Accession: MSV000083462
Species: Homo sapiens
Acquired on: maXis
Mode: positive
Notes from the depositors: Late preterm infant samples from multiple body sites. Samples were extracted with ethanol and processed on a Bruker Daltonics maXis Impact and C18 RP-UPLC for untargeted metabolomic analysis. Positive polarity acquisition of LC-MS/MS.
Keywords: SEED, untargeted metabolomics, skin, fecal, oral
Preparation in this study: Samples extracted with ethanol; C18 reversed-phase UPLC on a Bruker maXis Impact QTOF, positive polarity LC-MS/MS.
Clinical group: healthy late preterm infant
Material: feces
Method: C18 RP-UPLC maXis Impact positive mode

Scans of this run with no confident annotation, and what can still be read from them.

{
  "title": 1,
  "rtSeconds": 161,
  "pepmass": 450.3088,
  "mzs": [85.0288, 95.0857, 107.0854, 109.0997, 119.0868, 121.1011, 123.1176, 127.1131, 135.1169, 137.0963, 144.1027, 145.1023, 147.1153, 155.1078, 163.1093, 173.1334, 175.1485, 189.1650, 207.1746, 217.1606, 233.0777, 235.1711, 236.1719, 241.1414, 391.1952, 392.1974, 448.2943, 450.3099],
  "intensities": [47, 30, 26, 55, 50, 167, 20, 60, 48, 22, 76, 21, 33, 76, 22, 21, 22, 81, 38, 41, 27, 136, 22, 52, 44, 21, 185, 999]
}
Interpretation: Candidate ion formulas, none certain: C22H44NO8+ (92% of fragment height). Small ions: 123.1176 C9H15+, 85.0288 C4H5O2+.

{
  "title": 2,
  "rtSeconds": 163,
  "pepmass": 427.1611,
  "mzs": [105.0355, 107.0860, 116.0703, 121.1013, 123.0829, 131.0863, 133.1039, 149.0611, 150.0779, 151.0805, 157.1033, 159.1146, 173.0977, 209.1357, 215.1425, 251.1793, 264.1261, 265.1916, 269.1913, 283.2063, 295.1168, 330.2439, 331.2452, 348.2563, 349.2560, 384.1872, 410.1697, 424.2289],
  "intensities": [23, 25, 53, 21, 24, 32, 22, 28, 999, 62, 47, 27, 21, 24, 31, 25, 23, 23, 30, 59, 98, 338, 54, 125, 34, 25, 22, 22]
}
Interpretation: Ion C16H23N6O8+, likely [M+H]+ of C16H22N6O8; structure open. Likely class: Purine nucleosides. This scan alone may not settle the call. Confidence 0.75.
Ranked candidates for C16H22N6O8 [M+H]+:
0.36 CC(O)C(NC(=O)N(C)c1ncnc2c1ncn2C1OC(CO)C(O)C1O)C(=O)O
0.64 none of these
Peak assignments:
116.0703 = C5H10NO2+
150.0779 = C6H8N5+

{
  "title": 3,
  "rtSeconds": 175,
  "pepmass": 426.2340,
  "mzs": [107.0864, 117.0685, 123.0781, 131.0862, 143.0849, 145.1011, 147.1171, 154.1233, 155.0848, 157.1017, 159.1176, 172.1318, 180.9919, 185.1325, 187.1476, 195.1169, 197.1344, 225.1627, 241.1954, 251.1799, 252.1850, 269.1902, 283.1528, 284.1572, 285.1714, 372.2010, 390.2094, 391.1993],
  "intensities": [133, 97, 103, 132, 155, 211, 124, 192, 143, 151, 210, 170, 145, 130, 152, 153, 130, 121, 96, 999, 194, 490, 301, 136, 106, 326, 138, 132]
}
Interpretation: Mass differences fit H2O + NH3 to 391.1993, 2 H2O to 390.2094, 3 H2O to 372.2010. Small ions: 107.0864 C8H11+.

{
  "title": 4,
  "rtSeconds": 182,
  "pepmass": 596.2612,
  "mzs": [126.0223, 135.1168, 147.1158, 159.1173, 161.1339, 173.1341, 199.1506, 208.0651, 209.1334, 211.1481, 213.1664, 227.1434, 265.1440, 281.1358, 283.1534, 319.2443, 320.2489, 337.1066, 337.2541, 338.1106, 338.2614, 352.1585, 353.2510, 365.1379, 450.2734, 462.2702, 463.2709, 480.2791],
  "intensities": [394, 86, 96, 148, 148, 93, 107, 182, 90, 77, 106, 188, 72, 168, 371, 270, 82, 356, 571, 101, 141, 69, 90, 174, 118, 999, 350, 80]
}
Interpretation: Tentatively 3-Sulfocholyltaurine, CC(CCC(=O)NCCS(=O)(=O)O)C1CCC2C3C(O)CC4CC(OS(=O)(=O)O)CCC4(C)C3CC(O)C12C or a related isomer (C26H45NO10S2, [M+H]+). Likely class: Steroids and steroid derivatives. Confidence 0.52.
Ranked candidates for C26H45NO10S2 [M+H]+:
0.33 3-Sulfocholyltaurine, CC(CCC(=O)NCCS(=O)(=O)O)C1CCC2C3C(O)CC4CC(OS(=O)(=O)O)CCC4(C)C3CC(O)C12C
0.13 CC(CCC(=O)NCCS(=O)(=O)O)C1CCC2C3C(OS(=O)(=O)O)CC4CC(O)CCC4(C)C3CC(O)C12C
0.06 CC(CCC(=O)NCCS(=O)(=O)O)C1CCC2C3C(OS(=O)(=O)O)C(O)C4CC(O)CCC4(C)C3CCC12C
0.48 none of these
Peak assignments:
126.0223 = C2H8NO3S+
135.1168 = C10H15+
147.1158 = C11H15+
159.1173 = C12H15+
199.1506 = C12H23S+
208.0651 = C7H14NO4S+
211.1481 = C16H19+
213.1664 = C13H25S+

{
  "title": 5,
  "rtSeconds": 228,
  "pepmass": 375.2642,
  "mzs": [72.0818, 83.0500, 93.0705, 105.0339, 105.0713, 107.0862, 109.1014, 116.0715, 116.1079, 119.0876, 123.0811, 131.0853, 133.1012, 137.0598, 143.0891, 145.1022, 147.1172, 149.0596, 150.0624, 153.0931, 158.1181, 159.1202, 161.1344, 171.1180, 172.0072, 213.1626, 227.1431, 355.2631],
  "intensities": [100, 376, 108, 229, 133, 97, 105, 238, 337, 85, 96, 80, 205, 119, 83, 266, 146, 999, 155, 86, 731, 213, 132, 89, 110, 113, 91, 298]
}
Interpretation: Candidate ion formulas, none certain: C22H35N2O3+ (78% of fragment height). Small ions: 116.0715 C5H10NO2+, 107.0862 C8H11+, 93.0705 C7H9+, 72.0818 C4H10N+.

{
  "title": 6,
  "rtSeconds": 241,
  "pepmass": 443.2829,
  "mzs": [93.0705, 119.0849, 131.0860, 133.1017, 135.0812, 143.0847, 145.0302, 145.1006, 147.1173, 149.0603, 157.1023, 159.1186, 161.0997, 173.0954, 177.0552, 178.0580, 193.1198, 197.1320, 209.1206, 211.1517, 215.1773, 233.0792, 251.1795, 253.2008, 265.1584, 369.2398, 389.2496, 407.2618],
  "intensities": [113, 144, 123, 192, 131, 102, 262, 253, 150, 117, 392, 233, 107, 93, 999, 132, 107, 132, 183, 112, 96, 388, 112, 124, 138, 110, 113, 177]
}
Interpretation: Mass differences fit 2 H2O to 407.2618, 3 H2O to 389.2496. Small ions: 93.0705 C7H9+.

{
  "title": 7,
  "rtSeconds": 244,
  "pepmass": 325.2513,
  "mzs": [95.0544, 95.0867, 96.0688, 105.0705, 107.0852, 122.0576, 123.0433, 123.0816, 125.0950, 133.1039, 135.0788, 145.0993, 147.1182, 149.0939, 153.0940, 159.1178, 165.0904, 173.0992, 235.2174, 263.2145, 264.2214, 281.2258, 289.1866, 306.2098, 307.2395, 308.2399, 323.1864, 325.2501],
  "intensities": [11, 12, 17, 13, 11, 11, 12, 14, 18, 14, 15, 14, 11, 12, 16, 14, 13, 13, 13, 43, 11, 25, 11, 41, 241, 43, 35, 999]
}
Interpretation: Candidate ion formulas, none certain: C18H33N2O3+ (61% of fragment height). Mass differences fit H2O to 307.2395.

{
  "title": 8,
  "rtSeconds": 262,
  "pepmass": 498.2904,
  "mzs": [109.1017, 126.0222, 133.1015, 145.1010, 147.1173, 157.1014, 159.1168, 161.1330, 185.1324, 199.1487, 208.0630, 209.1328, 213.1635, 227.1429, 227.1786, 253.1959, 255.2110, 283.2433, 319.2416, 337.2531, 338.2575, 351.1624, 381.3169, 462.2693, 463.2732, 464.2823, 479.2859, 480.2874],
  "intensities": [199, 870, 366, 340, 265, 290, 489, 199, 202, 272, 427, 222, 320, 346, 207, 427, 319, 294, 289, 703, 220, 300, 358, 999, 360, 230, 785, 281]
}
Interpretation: Tentatively Taurocholic acid, CC(CCC(=O)NCCS(=O)(=O)O)C1CCC2C3C(O)CC4CC(O)CCC4(C)C3CC(O)C12C or a related isomer (C26H45NO7S, [M+H-H2O]+). Likely class: Steroids and steroid derivatives. Confidence 0.58.
Peak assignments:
109.1017 = C8H13+
126.0222 = C2H8NO3S+
133.1015 = C10H13+
145.1010 = C11H13+
147.1173 = C11H15+
157.1014 = C12H13+
159.1168 = C12H15+
161.1330 = C12H17+
185.1324 = C14H17+
199.1487 = C15H19+
208.0630 = C7H14NO4S+
209.1328 = C16H17+
213.1635 = C16H21+
227.1429 = C16H19O+
227.1786 = C17H23+
351.1624 = C19H27O4S+
462.2693 = C26H40NO4S+ (loss of 2 H2O)
